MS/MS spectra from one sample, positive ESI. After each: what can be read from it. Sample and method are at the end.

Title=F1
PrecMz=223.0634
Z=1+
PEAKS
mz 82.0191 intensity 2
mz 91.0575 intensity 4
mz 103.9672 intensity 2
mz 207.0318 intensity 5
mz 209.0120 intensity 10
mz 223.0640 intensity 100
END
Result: Reads as siloxane background ion. A better scan would help confirm this. (p = 0.93). tR 671 s.

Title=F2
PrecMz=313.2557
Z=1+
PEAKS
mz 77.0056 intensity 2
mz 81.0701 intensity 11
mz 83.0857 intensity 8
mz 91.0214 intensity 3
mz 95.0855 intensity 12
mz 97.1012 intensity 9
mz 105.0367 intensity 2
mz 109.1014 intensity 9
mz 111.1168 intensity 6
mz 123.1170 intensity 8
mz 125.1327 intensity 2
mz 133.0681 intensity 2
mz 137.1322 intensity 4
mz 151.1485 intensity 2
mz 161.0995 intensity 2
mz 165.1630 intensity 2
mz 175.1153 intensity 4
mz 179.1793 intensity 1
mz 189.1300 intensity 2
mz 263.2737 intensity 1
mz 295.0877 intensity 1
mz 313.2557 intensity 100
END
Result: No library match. No confident formula. Fragments with one fitting formula: 151.1485 C11H19+, 137.1322 C10H17+, 125.1327 C9H17+, 123.1170 C9H15+, 111.1168 C8H15+, 109.1014 C8H13+, 97.1012 C7H13+, 95.0855 C7H11+, 83.0857 C6H11+, 81.0701 C6H9+. tR 670 s.

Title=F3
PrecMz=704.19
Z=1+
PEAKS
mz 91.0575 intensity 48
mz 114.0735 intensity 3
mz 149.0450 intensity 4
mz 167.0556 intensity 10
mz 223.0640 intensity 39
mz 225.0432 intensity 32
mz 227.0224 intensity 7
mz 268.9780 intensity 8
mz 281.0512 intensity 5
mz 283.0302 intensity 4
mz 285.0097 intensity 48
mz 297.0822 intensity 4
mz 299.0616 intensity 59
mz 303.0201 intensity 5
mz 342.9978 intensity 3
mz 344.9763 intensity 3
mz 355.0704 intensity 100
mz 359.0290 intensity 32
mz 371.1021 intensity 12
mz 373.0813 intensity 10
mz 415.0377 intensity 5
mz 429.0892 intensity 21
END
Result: Reads as siloxane background ion. (p = 0.95). tR 676 s.

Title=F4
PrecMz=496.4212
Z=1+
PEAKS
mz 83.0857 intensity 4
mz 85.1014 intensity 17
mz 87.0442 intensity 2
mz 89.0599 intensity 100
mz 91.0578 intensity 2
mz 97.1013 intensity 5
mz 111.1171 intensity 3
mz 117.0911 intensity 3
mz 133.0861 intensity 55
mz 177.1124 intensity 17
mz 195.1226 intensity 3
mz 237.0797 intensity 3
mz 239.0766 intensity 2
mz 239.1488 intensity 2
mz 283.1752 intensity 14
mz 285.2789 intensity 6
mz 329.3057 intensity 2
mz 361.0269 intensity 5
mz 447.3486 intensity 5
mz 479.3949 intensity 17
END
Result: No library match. No confident formula. Fragments with one fitting formula: 133.0861 C6H13O3+, 89.0599 C4H9O2+, 85.1014 C6H13+. Commonly read as 133.0861 (polyethylene glycol unit), 89.0599 (polyethylene glycol unit), though other structures fit. tR 679 s.

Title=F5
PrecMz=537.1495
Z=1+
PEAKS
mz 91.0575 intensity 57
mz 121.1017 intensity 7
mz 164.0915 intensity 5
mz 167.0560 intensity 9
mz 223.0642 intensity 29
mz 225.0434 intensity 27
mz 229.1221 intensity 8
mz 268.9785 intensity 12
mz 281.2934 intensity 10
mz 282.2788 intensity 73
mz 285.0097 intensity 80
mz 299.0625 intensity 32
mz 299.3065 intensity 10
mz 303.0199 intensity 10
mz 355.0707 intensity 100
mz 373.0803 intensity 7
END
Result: Reads as siloxane background ion. (p = 0.95). tR 672 s.

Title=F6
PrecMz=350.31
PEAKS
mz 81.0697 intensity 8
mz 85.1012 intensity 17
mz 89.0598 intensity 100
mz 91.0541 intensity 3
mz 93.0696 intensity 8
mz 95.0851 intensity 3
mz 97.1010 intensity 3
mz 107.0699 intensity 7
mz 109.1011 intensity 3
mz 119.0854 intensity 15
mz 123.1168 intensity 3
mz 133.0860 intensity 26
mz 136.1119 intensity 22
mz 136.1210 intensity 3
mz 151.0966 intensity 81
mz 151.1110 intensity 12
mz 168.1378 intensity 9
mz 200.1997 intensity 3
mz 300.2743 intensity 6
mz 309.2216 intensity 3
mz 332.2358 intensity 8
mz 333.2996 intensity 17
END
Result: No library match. No confident formula. Fragments with one fitting formula: 136.1119 C9H14N+, 133.0860 C6H13O3+, 119.0854 C9H11+, 107.0699 C4H11O3+, 93.0696 C7H9+, 89.0598 C4H9O2+, 85.1012 C6H13+, 81.0697 C6H9+. Commonly read as 133.0860 (polyethylene glycol unit), 89.0598 (polyethylene glycol unit), though other structures fit. tR 668 s.

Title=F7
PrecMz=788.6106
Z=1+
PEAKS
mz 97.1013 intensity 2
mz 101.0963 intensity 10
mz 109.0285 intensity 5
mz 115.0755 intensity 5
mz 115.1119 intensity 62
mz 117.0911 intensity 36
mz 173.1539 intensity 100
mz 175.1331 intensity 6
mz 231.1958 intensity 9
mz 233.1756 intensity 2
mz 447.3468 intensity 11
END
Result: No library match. No confident formula. Fragments with one fitting formula: 173.1539 C10H21O2+, 117.0911 C6H13O2+, 115.1119 C7H15O+, 101.0963 C6H13O+. tR 676 s.

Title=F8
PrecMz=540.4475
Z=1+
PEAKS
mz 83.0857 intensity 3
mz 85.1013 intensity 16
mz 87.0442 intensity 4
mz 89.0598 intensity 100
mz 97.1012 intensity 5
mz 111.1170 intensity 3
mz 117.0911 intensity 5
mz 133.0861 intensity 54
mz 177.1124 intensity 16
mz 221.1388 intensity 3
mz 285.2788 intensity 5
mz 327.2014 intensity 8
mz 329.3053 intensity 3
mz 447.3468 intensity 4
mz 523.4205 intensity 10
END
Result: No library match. No confident formula. Fragments with one fitting formula: 133.0861 C6H13O3+, 117.0911 C6H13O2+, 97.1012 C7H13+, 89.0598 C4H9O2+, 85.1013 C6H13+. Commonly read as 133.0861 (polyethylene glycol unit), 89.0598 (polyethylene glycol unit), though other structures fit. tR 678 s.

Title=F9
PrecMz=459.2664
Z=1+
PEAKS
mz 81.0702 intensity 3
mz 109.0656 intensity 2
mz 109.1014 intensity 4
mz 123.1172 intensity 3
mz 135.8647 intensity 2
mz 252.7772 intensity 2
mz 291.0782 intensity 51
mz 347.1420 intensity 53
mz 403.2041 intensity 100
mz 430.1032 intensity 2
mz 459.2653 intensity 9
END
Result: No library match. No confident formula. tR 681 s.

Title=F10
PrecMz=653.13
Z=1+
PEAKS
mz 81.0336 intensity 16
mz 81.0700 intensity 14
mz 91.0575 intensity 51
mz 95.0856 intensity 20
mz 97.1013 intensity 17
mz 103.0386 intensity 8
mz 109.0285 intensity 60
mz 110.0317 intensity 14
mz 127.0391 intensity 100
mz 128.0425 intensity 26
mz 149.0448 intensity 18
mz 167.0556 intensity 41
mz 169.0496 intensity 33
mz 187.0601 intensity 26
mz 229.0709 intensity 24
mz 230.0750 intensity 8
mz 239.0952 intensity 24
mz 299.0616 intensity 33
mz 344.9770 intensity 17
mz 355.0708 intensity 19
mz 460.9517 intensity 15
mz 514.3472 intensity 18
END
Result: Reads as siloxane background ion. A better scan would help confirm this. (p = 0.93). tR 667 s.

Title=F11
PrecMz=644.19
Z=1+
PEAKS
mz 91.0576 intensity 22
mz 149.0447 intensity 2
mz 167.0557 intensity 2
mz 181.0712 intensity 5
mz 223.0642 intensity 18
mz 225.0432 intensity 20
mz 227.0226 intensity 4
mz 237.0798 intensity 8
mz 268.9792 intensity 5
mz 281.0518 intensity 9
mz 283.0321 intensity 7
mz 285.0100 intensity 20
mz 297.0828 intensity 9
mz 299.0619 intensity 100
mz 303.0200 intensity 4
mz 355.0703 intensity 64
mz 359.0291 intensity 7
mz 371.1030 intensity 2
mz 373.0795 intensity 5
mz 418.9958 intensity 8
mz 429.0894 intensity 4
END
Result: Reads as siloxane background ion. (p = 0.95). tR 680 s.

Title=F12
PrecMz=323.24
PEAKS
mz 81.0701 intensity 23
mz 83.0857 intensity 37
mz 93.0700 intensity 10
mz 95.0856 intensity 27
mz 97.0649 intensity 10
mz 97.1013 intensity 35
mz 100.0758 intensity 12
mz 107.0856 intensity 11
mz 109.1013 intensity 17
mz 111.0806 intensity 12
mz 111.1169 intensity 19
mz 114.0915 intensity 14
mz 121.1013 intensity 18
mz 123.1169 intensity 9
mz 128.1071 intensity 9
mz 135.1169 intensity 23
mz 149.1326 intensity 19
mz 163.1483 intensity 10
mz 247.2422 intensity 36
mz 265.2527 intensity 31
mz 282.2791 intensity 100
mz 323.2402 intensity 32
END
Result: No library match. No confident formula. Fragments with one fitting formula: 163.1483 C12H19+, 149.1326 C11H17+, 135.1169 C10H15+, 128.1071 C7H14NO+, 123.1169 C9H15+, 121.1013 C9H13+, 114.0915 C6H12NO+, 111.1169 C8H15+, 111.0806 C7H11O+, 109.1013 C8H13+, 107.0856 C8H11+, 100.0758 C5H10NO+, 97.1013 C7H13+, 97.0649 C6H9O+, 95.0856 C7H11+, 93.0700 C7H9+, 83.0857 C6H11+, 81.0701 C6H9+. tR 674 s.

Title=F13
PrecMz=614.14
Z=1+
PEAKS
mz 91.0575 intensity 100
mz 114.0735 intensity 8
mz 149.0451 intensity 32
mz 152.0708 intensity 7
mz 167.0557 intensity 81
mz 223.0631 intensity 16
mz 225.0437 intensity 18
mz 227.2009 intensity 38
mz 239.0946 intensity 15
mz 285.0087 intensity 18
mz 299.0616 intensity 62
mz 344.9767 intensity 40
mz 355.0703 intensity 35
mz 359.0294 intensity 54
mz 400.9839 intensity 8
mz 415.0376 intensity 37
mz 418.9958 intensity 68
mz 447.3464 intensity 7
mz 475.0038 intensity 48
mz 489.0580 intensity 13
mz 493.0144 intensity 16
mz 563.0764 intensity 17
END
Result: Reads as siloxane background ion. (p = 0.95). tR 675 s.

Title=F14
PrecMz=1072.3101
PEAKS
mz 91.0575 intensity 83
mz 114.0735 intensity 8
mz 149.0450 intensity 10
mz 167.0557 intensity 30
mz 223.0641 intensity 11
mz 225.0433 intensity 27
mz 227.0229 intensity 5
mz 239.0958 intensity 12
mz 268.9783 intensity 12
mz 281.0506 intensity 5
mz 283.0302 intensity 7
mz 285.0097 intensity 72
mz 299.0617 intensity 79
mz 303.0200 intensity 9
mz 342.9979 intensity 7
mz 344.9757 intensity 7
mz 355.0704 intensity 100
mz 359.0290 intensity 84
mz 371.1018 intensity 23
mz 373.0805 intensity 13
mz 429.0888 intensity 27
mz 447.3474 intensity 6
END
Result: Reads as siloxane background ion. (p = 0.95). tR 677 s.

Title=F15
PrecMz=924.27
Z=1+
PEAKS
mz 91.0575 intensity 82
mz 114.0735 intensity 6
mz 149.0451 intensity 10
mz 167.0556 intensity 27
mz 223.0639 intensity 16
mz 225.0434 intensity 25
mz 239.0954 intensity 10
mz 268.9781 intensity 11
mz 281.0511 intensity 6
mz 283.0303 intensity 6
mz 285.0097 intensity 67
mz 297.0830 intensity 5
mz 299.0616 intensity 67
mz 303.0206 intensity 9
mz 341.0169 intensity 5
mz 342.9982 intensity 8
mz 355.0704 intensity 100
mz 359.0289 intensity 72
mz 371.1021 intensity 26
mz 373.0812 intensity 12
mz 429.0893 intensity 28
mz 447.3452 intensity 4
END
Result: Reads as siloxane background ion. (p = 0.95). tR 676 s.

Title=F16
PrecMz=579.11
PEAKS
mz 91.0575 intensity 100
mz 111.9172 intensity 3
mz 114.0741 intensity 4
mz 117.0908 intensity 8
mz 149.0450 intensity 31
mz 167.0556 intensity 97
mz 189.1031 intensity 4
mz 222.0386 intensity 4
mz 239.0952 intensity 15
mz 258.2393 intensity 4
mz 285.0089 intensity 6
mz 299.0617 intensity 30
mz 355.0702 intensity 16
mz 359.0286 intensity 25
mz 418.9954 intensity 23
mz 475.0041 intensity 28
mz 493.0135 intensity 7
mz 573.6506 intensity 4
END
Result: Reads as siloxane background ion. (p = 0.95). tR 675 s.

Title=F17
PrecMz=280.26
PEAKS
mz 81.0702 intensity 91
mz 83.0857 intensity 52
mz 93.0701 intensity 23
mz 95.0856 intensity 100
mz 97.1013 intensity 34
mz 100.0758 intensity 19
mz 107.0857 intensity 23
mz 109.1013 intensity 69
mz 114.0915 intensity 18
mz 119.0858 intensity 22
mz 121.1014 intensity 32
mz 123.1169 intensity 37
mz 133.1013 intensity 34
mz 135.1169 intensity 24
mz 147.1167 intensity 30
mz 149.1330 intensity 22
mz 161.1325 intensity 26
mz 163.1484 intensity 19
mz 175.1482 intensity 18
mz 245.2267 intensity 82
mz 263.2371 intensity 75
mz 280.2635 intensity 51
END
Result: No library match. No confident formula. tR 672 s.

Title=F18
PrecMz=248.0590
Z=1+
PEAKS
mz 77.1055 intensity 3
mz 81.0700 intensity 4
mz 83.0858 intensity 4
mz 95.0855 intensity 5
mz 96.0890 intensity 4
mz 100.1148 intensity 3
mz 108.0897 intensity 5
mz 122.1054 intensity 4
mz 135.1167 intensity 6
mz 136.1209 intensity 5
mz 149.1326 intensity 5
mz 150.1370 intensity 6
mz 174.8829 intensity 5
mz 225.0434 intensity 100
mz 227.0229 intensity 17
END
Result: Reads as siloxane background ion. (p = 0.95). tR 671 s.

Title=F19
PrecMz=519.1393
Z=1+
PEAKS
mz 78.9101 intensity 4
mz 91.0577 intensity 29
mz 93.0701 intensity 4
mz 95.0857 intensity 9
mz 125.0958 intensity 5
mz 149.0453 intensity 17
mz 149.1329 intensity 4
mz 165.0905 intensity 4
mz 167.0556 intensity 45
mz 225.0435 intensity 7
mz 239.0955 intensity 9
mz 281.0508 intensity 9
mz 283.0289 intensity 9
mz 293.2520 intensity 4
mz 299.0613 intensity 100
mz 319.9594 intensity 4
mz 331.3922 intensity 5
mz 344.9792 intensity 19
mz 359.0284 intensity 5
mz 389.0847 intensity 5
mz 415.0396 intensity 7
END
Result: Reads as siloxane background ion. (p = 0.95). tR 673 s.

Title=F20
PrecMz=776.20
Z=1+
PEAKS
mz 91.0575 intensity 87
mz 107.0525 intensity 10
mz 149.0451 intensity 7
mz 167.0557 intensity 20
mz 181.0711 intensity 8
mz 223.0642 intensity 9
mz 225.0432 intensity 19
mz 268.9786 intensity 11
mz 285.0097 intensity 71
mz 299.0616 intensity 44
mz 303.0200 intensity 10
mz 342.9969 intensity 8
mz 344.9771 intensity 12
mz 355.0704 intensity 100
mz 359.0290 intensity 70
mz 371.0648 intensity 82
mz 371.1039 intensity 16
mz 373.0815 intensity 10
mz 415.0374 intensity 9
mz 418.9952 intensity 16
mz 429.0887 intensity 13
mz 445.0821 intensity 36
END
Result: Reads as siloxane background ion. (p = 0.95). tR 680 s.

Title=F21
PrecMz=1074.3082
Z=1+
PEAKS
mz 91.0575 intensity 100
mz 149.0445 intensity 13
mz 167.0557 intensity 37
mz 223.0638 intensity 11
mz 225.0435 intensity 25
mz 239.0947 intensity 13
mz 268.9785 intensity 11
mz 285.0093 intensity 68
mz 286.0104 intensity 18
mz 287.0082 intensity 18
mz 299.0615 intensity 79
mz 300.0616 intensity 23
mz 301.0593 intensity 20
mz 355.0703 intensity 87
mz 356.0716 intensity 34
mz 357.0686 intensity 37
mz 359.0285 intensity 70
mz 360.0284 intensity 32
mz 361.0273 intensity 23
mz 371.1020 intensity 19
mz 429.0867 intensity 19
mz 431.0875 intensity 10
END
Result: Reads as siloxane background ion. (p = 0.95). tR 677 s.

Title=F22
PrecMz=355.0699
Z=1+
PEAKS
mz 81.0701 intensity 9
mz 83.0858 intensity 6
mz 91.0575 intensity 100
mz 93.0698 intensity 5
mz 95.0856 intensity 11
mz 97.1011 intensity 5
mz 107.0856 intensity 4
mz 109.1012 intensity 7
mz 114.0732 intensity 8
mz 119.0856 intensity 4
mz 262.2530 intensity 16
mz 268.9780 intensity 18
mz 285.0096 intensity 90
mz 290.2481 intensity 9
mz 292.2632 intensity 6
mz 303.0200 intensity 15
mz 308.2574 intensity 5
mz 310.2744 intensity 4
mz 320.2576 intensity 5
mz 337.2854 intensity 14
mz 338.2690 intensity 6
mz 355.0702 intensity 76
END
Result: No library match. No confident formula. Fragments with one fitting formula: 109.1012 C8H13+, 97.1011 C7H13+, 95.0856 C7H11+, 83.0858 C6H11+, 81.0701 C6H9+. tR 671 s.

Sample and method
Source given for the study: environmental samples
MS platform: Q Exactive
Material: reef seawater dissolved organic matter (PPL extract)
Extract: solid-phase extraction (PPL)
Setting: coral reef, Moorea
Dataset: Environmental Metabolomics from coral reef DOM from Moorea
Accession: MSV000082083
